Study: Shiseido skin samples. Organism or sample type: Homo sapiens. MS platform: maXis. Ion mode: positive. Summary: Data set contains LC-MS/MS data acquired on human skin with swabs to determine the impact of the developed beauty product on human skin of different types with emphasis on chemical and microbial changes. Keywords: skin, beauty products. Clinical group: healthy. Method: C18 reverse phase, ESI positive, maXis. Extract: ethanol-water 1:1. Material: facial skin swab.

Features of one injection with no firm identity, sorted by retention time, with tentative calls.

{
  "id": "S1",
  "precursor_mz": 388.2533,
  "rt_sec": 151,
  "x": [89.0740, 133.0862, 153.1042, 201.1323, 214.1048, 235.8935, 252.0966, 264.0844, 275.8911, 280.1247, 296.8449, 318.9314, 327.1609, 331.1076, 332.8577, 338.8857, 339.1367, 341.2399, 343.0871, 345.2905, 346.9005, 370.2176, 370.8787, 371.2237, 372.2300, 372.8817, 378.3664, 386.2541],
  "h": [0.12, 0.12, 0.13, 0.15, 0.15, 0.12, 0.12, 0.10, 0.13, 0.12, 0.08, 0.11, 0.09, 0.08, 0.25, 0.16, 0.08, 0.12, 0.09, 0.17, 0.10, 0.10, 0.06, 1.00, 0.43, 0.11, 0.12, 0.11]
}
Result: The ion is C16H38NO9+. A better scan would help confirm this. Some main peaks are unassigned, so the spectrum may be mixed.

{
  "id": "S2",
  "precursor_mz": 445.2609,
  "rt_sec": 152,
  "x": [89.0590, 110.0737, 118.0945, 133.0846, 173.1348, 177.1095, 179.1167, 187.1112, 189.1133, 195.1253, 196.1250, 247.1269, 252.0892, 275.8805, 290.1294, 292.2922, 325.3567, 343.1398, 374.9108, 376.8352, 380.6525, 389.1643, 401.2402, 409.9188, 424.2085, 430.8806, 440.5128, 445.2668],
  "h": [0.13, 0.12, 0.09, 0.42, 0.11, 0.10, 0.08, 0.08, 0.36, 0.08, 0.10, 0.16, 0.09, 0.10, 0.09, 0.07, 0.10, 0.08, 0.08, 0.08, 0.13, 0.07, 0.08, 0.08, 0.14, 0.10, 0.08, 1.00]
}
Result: The ion is C19H41O11+. A better scan would help confirm this.

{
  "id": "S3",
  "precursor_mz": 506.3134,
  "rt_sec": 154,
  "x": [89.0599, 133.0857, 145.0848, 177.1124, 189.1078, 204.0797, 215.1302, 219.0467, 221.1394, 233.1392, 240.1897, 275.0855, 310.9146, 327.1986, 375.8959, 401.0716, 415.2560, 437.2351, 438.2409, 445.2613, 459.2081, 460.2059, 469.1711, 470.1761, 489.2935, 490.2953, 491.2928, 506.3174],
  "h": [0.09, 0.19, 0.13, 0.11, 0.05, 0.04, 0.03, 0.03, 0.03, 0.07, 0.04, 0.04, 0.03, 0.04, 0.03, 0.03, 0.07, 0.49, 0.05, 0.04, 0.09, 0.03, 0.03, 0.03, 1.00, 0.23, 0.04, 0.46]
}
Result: Ion C21H48NO12+, likely [M+NH4]+ of C21H44O12; structure open. Class: Glycerolipids. A better scan would help confirm this.
Fragment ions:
  89.0599: C4H9O2+
  133.0857: C6H13O3+
  145.0848: C7H13O3+
  177.1124: C8H17O4+
  204.0797: C15H10N+
  233.1392: C11H21O5+
  327.1986: C14H31O8+
  415.2560: C18H39O10+
  445.2613: C19H41O11+
  489.2935: C21H45O12+
  506.3174: precursor

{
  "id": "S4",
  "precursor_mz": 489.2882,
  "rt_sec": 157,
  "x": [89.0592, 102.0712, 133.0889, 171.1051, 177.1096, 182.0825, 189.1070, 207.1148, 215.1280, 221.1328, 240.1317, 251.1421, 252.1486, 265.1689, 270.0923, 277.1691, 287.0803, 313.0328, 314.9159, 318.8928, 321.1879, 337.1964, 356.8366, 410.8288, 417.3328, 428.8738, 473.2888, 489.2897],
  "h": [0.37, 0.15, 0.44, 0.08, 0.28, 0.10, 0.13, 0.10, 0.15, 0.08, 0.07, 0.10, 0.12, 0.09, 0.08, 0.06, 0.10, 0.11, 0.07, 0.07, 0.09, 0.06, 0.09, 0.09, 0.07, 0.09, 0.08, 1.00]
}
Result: Tentative composition C21H45O12+. A better scan would help confirm this.

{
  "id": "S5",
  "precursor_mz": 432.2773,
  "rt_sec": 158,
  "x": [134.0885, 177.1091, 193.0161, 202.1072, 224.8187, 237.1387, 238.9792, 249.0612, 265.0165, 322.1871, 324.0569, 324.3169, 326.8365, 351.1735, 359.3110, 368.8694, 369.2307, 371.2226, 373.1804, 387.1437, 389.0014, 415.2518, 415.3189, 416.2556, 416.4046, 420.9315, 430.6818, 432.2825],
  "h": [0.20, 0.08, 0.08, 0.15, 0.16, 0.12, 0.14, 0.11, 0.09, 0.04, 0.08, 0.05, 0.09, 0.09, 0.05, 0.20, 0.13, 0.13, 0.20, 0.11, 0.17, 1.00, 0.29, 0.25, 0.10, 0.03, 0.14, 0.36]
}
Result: Tentative composition C18H42NO10+. A better scan would help confirm this. Some main peaks are unassigned, so the spectrum may be mixed.

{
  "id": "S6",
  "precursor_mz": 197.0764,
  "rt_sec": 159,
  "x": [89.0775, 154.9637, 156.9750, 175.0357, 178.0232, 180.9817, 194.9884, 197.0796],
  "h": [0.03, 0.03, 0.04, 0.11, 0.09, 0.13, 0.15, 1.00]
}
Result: Tentative composition C8H14NaO4+. This ion alone may not settle the call.

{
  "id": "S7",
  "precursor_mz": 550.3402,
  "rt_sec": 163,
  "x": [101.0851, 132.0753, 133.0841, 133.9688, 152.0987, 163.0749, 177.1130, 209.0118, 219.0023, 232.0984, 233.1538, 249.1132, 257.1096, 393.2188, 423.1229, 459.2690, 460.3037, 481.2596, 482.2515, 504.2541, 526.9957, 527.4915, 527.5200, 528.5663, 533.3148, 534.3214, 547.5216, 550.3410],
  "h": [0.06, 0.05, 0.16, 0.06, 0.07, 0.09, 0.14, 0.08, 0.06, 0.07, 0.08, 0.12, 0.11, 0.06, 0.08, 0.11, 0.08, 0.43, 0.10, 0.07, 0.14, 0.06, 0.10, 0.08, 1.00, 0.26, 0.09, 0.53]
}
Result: Ion C23H52NO13+, likely [M+NH4]+ of C23H48O13; structure open. Class: Glycerolipids. A better scan would help confirm this.
Possible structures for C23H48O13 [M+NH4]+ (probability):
  0.07 OCCOCCOCCOCCOCCOCC(O)COCCOCCOCCOCCOCCO (in silico)
  0.04 OCCOCCOCCOCCOCCOCCOCC(O)COCCOCCOCCOCCO (in silico)
  0.89 something else
Fragment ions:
  133.0841: C6H13O3+
  163.0749: C10H11O2+
  177.1130: C8H17O4+
  232.0984: C13H14NO3+
  233.1538: C15H21O2+
  249.1132: C14H17O4+
  533.3148: C23H49O13+
  550.3410: precursor

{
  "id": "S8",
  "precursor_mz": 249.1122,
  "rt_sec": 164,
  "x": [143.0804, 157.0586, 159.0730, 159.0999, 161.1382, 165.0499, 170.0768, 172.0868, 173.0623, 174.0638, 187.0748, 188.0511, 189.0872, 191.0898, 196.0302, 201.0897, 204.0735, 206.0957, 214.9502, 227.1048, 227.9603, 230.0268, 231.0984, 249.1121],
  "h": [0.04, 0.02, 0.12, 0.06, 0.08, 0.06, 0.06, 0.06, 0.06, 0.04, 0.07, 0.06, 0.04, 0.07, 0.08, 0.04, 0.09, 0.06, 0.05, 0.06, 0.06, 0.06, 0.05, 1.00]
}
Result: The ion is C14H17O4+. A better scan would help confirm this.
